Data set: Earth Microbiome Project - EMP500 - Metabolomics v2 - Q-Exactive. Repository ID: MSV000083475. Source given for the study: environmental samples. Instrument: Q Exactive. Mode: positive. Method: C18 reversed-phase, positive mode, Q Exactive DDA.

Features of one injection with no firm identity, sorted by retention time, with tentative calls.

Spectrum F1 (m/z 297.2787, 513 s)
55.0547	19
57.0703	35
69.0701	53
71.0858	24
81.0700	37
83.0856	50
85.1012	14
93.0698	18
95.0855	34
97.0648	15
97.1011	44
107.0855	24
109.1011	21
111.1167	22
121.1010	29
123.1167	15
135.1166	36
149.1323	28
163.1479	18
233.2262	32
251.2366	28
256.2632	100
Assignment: Ion formula C19H37O2+; adduct and structure open. Class: Fatty Acyls.
Fragment ions: 55.0547 = C4H7+ | 57.0703 = C4H9+ | 69.0701 = C5H9+ | 71.0858 = C5H11+ | 81.0700 = C6H9+ | 83.0856 = C6H11+ | 85.1012 = C6H13+ | 93.0698 = C7H9+ | 95.0855 = C7H11+ | 97.0648 = C6H9O+ | 97.1011 = C7H13+ | 107.0855 = C8H11+ | 109.1011 = C8H13+ | 111.1167 = C8H15+ | 123.1167 = C9H15+ | 149.1323 = C11H17+ | 163.1479 = C12H19+ | 233.2262 = C17H29+ | 251.2366 = C17H31O+

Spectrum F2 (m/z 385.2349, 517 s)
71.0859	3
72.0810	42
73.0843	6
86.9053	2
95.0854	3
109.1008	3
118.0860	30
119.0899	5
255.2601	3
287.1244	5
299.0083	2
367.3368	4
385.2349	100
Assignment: Ion formula probably C22H34NaO4+. A better scan would help confirm this.

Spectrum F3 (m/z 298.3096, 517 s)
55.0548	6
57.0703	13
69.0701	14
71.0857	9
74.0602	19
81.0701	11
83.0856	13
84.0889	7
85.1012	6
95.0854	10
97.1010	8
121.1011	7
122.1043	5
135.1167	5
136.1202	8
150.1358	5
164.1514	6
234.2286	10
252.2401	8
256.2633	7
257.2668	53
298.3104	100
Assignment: Precursor loses C3H6 to 256.2633. Fragments with one fitting formula: 97.1010 C7H13+, 95.0854 C7H11+, 85.1012 C6H13+, 83.0856 C6H11+, 81.0701 C6H9+, 74.0602 C3H8NO+, 71.0857 C5H11+, 69.0701 C5H9+, 57.0703 C4H9+.

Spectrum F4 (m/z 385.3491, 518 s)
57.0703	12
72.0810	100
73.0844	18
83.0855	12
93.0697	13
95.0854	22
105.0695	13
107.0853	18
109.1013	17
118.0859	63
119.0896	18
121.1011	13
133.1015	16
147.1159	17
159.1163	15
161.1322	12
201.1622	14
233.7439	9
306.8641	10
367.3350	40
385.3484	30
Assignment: Ion formula probably C23H46NO3+. The selected precursor is its M+1 isotope peak.

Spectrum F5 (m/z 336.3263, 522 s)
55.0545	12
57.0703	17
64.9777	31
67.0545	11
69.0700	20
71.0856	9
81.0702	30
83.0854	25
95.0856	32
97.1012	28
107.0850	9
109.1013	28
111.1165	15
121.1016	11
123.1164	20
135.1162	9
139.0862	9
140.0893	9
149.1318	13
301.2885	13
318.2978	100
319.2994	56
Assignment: Ion formula probably C22H42NO+.
Fragment ions: 55.0545 = C4H7+ | 57.0703 = C4H9+ | 67.0545 = C5H7+ | 69.0700 = C5H9+ | 71.0856 = C5H11+ | 81.0702 = C6H9+ | 83.0854 = C6H11+ | 95.0856 = C7H11+ | 97.1012 = C7H13+ | 107.0850 = C8H11+ | 109.1013 = C8H13+ | 111.1165 = C8H15+ | 123.1164 = C9H15+ | 149.1318 = C11H17+ | 301.2885 = C22H37+ | 319.2994 = C22H39O+

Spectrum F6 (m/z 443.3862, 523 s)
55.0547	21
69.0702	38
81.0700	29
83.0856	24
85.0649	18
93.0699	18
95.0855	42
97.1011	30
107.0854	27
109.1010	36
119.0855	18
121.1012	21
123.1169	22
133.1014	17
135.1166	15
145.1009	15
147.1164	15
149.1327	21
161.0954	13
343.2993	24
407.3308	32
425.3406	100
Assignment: Ion formula probably C30H51O2+. A better scan would help confirm this.
Fragment ions: 55.0547 = C4H7+ | 69.0702 = C5H9+ | 81.0700 = C6H9+ | 83.0856 = C6H11+ | 85.0649 = C5H9O+ | 93.0699 = C7H9+ | 95.0855 = C7H11+ | 97.1011 = C7H13+ | 107.0854 = C8H11+ | 109.1010 = C8H13+ | 119.0855 = C9H11+ | 123.1169 = C9H15+ | 133.1014 = C10H13+ | 145.1009 = C11H13+ | 147.1164 = C11H15+ | 149.1327 = C11H17+ | 161.0954 = C11H13O+ | 343.2993 = C24H39O+

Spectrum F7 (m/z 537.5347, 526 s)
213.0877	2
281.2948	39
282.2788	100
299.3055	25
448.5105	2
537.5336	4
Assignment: Likely N-[2-(hexadecanoylamino)ethyl]hexadecanamide, CCCCCCCCCCCCCCCC(=O)NCCNC(=O)CCCCCCCCCCCCCCC or a close isomer (C34H68N2O2, [M+H]+). Class: Fatty Acyls.
Fragment ions: 281.2948 = C18H37N2+ | 282.2788 = C18H36NO+ | 299.3055 = C18H39N2O+ | 537.5336 = precursor
Candidates for C34H68N2O2 [M+H]+, with the chance of each: N-[2-(hexadecanoylamino)ethyl]hexadecanamide, CCCCCCCCCCCCCCCC(=O)NCCNC(=O)CCCCCCCCCCCCCCC (73%) | 2-hexyl-N-[2-(2-hexyldecanoylamino)ethyl]decanamide, CCCCCCCCC(CCCCCC)C(=O)NCCNC(=O)C(CCCCCC)CCCCCCCC (4%) | other (23%)

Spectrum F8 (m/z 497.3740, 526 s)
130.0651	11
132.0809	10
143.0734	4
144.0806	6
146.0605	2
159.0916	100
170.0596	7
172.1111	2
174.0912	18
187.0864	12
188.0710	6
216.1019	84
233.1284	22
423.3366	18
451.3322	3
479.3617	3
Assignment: [M+H]+ of C31H48N2O3; a weak lead is CCCCCCCCC=CCCCCCCCC(=O)NC(Cc1c[nH]c2ccccc12)C(=O)OCC or something close to it. Class: Carboxylic acids and derivatives.
Fragment ions: 130.0651 = C9H8N+ | 132.0809 = C9H10N+ | 144.0806 = C10H10N+ | 159.0916 = C10H11N2+ | 170.0596 = C11H8NO+ | 174.0912 = C11H12NO+ | 187.0864 = C11H11N2O+ | 188.0710 = C11H10NO2+ | 216.1019 = C13H14NO2+ | 233.1284 = C13H17N2O2+ | 423.3366 = C28H43N2O+
Candidates for C31H48N2O3 [M+H]+, with the chance of each: CCCCCCCCC=CCCCCCCCC(=O)NC(Cc1c[nH]c2ccccc12)C(=O)OCC (42%) | other (58%)

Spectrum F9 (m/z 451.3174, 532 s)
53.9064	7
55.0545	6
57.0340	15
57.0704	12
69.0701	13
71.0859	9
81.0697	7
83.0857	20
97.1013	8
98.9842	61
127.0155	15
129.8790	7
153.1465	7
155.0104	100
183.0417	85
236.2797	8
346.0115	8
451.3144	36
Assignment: Probably LPA O-20:1, C23H47O6P, as [M+H]+.
Fragment ions: 55.0545 = C4H7+ | 57.0340 = C3H5O+ | 57.0704 = C4H9+ | 69.0701 = C5H9+ | 71.0859 = C5H11+ | 81.0697 = C6H9+ | 83.0857 = C6H11+ | 97.1013 = C7H13+ | 98.9842 = H4O4P+ | 127.0155 = C2H8O4P+ | 155.0104 = C3H8O5P+ | 183.0417 = C5H12O5P+ | 451.3144 = precursor

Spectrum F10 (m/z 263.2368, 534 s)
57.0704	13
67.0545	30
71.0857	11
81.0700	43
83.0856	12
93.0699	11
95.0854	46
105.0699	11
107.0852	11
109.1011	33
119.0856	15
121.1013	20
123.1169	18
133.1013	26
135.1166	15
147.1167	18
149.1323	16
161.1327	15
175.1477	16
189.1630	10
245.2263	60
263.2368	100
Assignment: Ion formula C18H31O+; adduct and structure open. Class: Fatty Acyls.
Fragment ions: 57.0704 = C4H9+ | 67.0545 = C5H7+ | 71.0857 = C5H11+ | 81.0700 = C6H9+ | 83.0856 = C6H11+ | 93.0699 = C7H9+ | 95.0854 = C7H11+ | 105.0699 = C8H9+ | 107.0852 = C8H11+ | 109.1011 = C8H13+ | 119.0856 = C9H11+ | 123.1169 = C9H15+ | 133.1013 = C10H13+ | 147.1167 = C11H15+ | 149.1323 = C11H17+ | 161.1327 = C12H17+ | 175.1477 = C13H19+ | 189.1630 = C14H21+ | 245.2263 = C18H29+ | 263.2368 = precursor

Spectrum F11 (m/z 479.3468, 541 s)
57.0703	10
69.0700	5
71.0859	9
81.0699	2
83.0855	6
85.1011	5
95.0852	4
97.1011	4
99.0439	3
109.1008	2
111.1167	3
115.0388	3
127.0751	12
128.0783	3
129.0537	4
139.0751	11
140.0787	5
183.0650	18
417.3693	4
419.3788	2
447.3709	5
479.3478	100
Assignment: Fragments with one fitting formula: 127.0751 C7H11O2+, 115.0388 C5H7O3+, 111.1167 C8H15+, 109.1008 C8H13+, 99.0439 C5H7O2+, 97.1011 C7H13+, 95.0852 C7H11+, 85.1011 C6H13+, 83.0855 C6H11+, 81.0699 C6H9+, 71.0859 C5H11+, 69.0700 C5H9+, 57.0703 C4H9+.

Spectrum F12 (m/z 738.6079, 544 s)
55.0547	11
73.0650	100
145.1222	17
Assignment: Ion formula probably C40H84NO10+. This ion alone may not settle the call.
Fragment ions: 55.0547 = C4H7+ | 73.0650 = C4H9O+ | 145.1222 = C8H17O2+

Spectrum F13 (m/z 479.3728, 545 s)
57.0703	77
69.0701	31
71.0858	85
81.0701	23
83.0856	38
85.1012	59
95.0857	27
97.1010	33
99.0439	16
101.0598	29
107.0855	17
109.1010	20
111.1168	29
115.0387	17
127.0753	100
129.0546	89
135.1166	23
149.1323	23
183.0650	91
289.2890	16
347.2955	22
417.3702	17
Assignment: Ion formula probably C29H51O5+. A better scan would help confirm this.
Fragment ions: 57.0703 = C4H9+ | 69.0701 = C5H9+ | 71.0858 = C5H11+ | 81.0701 = C6H9+ | 83.0856 = C6H11+ | 85.1012 = C6H13+ | 95.0857 = C7H11+ | 97.1010 = C7H13+ | 99.0439 = C5H7O2+ | 101.0598 = C5H9O2+ | 107.0855 = C8H11+ | 109.1010 = C8H13+ | 111.1168 = C8H15+ | 115.0387 = C5H7O3+ | 127.0753 = C7H11O2+ | 129.0546 = C6H9O3+ | 149.1323 = C11H17+ | 183.0650 = C9H11O4+ | 289.2890 = C21H37+

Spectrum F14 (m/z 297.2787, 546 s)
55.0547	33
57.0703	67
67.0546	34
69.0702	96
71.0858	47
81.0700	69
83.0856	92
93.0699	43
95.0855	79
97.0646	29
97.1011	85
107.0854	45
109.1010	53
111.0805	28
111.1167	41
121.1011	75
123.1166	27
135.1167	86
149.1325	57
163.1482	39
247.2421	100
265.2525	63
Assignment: Tentatively the lipid FA 18:1 methyl ester (C19H36O2, [M+H]+).
Fragment ions: 55.0547 = C4H7+ | 57.0703 = C4H9+ | 67.0546 = C5H7+ | 69.0702 = C5H9+ | 71.0858 = C5H11+ | 81.0700 = C6H9+ | 83.0856 = C6H11+ | 93.0699 = C7H9+ | 95.0855 = C7H11+ | 97.0646 = C6H9O+ | 97.1011 = C7H13+ | 107.0854 = C8H11+ | 109.1010 = C8H13+ | 111.0805 = C7H11O+ | 111.1167 = C8H15+ | 123.1166 = C9H15+ | 149.1325 = C11H17+ | 163.1482 = C12H19+ | 247.2421 = C18H31+ | 265.2525 = C18H33O+

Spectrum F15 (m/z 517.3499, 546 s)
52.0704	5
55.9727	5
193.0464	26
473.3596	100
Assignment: Ion formula probably C29H50NaO6+.
Fragment ions: 193.0464 = C8H10NaO4+ | 473.3596 = C28H50NaO4+

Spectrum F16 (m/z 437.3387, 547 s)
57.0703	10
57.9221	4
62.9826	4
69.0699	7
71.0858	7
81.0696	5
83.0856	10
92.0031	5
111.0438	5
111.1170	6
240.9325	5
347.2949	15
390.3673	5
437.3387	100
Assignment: Likely formula C28H46O2 ([M+Na]+, ion C28H46NaO2+). Class: Steroids and steroid derivatives. This ion alone may not settle the call.
Fragment ions: 57.0703 = C4H9+ | 69.0699 = C5H9+ | 71.0858 = C5H11+ | 81.0696 = C6H9+ | 83.0856 = C6H11+ | 111.0438 = C6H7O2+ | 111.1170 = C8H15+ | 347.2949 = C23H39O2+ | 437.3387 = precursor

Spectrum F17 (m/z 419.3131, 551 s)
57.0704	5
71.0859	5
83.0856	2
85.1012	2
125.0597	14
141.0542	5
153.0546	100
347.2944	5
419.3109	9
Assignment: Fragments with one fitting formula: 153.0546 C8H9O3+, 125.0597 C7H9O2+. Candidate ion formulas, none certain: C24H44NaO4+, score 0.14.

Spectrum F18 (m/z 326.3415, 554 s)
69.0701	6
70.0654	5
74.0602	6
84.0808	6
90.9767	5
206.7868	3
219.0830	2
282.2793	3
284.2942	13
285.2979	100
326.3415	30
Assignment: Ion formula probably C21H44NO+. Much of the strong signal is not assigned to this ion.

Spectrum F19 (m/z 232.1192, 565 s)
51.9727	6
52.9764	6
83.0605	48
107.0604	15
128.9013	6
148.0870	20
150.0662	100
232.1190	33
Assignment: Ion formula probably C11H14N5O+. The call may need more than this one scan.
Fragment ions: 83.0605 = C4H7N2+ | 107.0604 = C6H7N2+ | 148.0870 = C8H10N3+ | 150.0662 = C7H8N3O+ | 232.1190 = precursor

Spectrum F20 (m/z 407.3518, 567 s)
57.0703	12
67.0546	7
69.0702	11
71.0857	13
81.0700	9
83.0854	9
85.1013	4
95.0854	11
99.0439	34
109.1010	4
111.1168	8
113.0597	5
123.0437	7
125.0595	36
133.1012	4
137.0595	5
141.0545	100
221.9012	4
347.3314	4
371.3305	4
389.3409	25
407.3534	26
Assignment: Likely formula C26H46O3 ([M+H]+, ion C26H47O3+).
Fragment ions: 57.0703 = C4H9+ | 67.0546 = C5H7+ | 69.0702 = C5H9+ | 71.0857 = C5H11+ | 81.0700 = C6H9+ | 83.0854 = C6H11+ | 85.1013 = C6H13+ | 95.0854 = C7H11+ | 99.0439 = C5H7O2+ | 109.1010 = C8H13+ | 111.1168 = C8H15+ | 113.0597 = C6H9O2+ | 123.0437 = C7H7O2+ | 125.0595 = C7H9O2+ | 133.1012 = C10H13+ | 137.0595 = C8H9O2+ | 141.0545 = C7H9O3+ | 347.3314 = C24H43O+ | 371.3305 = C26H43O+ | 389.3409 = C26H45O2+ | 407.3534 = precursor
Candidates for C26H46O3 [M+H]+, with the chance of each: CC(C)CCCC(C)CCCC(C)CCCC1(C)CCC2=C(CCC(O)C2=O)O1 (in silico) (14%) | 2-heptadecyl-4-hydroxy-2,3,4,6,7,8-hexahydrochromen-5-one, CCCCCCCCCCCCCCCCCC1CC(O)C2=C(CCCC2=O)O1 (9%) | CC(=CCC1(O)C(O)=CC=CC1O)CCCC(C)CCCC(C)CCCC(C)C (4%) | 3-[(E)-docos-1-enyl]oxolane-2,5-dione, CCCCCCCCCCCCCCCCCCCCC=CC1CC(=O)OC1=O (3%) | other (70%)

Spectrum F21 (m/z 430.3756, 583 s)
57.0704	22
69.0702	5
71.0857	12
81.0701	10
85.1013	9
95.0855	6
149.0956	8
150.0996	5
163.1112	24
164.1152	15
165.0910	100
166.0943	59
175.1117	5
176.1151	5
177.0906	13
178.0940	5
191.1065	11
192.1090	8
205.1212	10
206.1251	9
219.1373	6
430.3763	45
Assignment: Ion formula C29H49O2+; adduct and structure open. Class: Prenol lipids. The selected precursor is its M+1 isotope peak.

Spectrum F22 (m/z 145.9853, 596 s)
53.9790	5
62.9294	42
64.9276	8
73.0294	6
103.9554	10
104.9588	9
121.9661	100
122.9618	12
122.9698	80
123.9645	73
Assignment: Likely inorganic or metal-containing ion.
